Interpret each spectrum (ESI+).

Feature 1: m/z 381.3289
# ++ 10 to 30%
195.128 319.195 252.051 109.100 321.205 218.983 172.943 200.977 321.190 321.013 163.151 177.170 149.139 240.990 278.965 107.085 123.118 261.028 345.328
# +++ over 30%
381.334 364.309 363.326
By mass alone: 149.139 C5H17N4O+, 123.118 C9H15+. tR 2.0 min.

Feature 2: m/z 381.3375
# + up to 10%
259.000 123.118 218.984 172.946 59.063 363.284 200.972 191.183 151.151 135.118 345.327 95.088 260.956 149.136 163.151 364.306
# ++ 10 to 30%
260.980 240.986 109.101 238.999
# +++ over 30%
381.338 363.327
Losses from the precursor: H2O to 363.327. Best ion formula, uncertain: C24H45O3+. This scan alone may not settle the call. tR 2.2 min.

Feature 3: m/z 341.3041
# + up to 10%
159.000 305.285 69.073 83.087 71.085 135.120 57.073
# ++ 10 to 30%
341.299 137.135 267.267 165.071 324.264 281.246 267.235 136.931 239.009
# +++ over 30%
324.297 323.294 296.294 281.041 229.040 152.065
Losses from the precursor: H2O to 323.294. Best ion formula, uncertain: C21H41O3+. tR 2.2 min.

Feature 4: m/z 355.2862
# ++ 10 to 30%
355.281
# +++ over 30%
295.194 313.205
Best ion formula, uncertain: C21H39O4+. This scan alone may not settle the call. Much of the strong signal is not assigned to this ion. tR 2.2 min.

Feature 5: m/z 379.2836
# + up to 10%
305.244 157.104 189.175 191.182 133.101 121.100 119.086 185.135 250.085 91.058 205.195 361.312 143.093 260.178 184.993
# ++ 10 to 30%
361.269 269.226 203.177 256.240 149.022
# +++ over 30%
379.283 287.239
Tentatively the lipid MG 20:4 (C23H38O4, [M+H]+). tR 2.2 min.

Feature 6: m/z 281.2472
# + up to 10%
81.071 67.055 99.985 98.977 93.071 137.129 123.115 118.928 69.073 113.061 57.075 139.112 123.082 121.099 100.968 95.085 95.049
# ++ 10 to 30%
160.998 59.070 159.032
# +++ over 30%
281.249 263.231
Best ion formula, uncertain: C18H33O2+. tR 2.3 min.

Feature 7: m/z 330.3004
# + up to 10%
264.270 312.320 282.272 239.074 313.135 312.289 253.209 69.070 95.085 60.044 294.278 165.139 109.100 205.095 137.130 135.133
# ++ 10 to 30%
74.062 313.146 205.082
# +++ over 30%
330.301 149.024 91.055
The ion is C19H40NO3+. tR 2.3 min.

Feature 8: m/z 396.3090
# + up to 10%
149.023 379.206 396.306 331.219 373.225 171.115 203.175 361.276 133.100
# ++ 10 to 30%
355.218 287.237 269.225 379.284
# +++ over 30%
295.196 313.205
Losses from the precursor: NH3 to 379.284. The ion is C23H42NO4+. This scan alone may not settle the call. Much of the strong signal is not assigned to this ion. tR 2.3 min.

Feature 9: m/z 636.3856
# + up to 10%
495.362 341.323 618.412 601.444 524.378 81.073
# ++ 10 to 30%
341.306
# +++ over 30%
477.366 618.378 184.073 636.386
Losses from the precursor: H2O to 618.378. Formula candidates: C38H54NO7+, score 0.62; C36H55NNaO7+, score 0.37. tR 2.4 min.

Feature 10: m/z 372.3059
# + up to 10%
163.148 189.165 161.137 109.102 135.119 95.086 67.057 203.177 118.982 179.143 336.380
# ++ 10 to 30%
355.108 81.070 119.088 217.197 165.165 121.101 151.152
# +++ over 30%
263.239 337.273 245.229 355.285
Best ion formula, uncertain: C21H42NO4+. tR 2.4 min.

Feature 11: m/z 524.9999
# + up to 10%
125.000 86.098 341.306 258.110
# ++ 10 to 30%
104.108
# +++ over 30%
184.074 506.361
By mass alone: 104.108 C5H14NO+, 86.098 C5H12N+. Possible markers: 104.108 (choline). tR 2.4 min.

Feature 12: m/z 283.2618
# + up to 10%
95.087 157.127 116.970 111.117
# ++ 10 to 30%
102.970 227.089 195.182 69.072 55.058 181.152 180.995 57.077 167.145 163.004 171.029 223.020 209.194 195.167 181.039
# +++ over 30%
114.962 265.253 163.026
Losses from the precursor: H2O to 265.253. By mass alone: 111.117 C8H15+. tR 2.6 min.

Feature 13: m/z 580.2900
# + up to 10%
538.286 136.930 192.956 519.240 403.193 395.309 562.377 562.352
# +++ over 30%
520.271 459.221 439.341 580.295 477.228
Losses from the precursor: C2H4O2 to 520.271. Formula candidates: C28H47NNaO8S+, score 0.14. tR 2.6 min.

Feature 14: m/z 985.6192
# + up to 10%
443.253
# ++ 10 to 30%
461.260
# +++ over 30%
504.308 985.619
Best ion formula, uncertain: C46H96N2NaO14P2+. tR 2.6 min.

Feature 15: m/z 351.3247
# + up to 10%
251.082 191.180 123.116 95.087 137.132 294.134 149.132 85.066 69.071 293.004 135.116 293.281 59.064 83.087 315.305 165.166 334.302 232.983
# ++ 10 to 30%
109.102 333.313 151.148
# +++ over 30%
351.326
Losses from the precursor: 2 H2O to 315.305. Best ion formula, uncertain: C23H43O2+. tR 2.6 min.

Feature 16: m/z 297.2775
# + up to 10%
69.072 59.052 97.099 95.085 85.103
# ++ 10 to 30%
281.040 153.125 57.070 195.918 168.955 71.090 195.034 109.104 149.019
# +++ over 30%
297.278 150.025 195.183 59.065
Best ion formula, uncertain: C19H37O2+. This scan alone may not settle the call. Much of the strong signal is not assigned to this ion. tR 2.7 min.

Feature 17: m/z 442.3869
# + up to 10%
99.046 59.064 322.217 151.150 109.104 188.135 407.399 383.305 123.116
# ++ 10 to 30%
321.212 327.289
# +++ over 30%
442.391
Best ion formula, uncertain: C26H52NO4+. tR 2.7 min.

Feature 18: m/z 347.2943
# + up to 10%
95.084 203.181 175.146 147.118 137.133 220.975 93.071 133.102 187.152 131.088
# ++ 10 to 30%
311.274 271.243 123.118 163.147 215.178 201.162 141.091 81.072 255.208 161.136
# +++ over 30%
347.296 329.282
Losses from the precursor: 2 H2O to 311.274. The ion is C23H39O2+. This scan alone may not settle the call. tR 2.8 min.

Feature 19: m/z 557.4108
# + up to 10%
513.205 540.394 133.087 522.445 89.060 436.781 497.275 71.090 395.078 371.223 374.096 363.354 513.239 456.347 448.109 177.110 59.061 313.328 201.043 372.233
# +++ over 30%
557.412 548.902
By mass alone: 89.060 C4H9O2+, 59.061 C2H7N2+. Possible markers: 89.060 (polyethylene glycol unit). tR 2.8 min.

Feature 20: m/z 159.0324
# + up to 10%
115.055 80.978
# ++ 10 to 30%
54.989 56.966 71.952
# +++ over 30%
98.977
Likely inorganic or metal-containing ion. tR 2.9 min.

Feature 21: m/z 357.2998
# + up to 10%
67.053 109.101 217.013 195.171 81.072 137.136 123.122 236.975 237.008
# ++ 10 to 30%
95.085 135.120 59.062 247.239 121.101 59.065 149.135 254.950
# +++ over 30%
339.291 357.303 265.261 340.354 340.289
Losses from the precursor: H2O to 339.291. Ion C21H41O4+, likely [M+H]+ of C21H40O4; structure open. tR 2.9 min.

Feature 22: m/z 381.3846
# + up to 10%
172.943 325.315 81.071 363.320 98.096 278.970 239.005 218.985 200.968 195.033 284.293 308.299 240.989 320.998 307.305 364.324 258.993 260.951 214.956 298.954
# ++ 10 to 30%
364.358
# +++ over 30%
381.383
Losses from the precursor: NH3 to 364.358. By mass alone: 98.096 C6H12N+, 81.071 C6H9+. tR 2.9 min.

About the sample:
Species: Mus musculus
Genotype: db/db diabetic
Health: diabetic
Method: positive ion mode
Material: Kidney
Data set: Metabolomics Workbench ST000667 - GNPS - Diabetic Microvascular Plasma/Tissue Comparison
